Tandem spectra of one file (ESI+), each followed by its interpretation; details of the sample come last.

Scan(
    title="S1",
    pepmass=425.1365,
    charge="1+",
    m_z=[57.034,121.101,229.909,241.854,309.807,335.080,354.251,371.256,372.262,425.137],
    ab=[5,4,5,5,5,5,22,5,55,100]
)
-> The ion is C22H26KO6+. Another ion of the same compound would help confirm this. Eluted at 7.0 min.

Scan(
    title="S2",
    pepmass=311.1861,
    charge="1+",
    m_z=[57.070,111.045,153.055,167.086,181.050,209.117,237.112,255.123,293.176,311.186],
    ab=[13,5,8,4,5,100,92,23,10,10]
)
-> C17H27O5+; most likely C17H26O5 as [M+H]+. No structure assigned. Eluted at 7.0 min.
Annotated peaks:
57.070 = C4H9+
111.045 = C6H7O2+
153.055 = C8H9O3+
167.086 = C13H11+
181.050 = C9H9O4+
209.117 = C12H17O3+
237.112 = C13H17O4+ (C4H10O lost)
255.123 = C13H19O5+ (C4H8 lost)
293.176 = C17H25O4+ (H2O lost)
311.186 = precursor

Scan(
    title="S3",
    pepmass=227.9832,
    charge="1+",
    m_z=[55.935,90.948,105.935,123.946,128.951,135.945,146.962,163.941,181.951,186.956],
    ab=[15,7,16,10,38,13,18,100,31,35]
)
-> Reads as inorganic or metal-containing ion. Eluted at 7.0 min.

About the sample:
Organism or sample type: Mus musculus
Instrument: Q Exactive
Preparation in this study: Microflow LC on a Q Exactive.
Study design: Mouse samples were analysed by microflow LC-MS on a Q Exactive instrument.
Method: microflow LC, Q Exactive
Title: 07192021 samples QE data
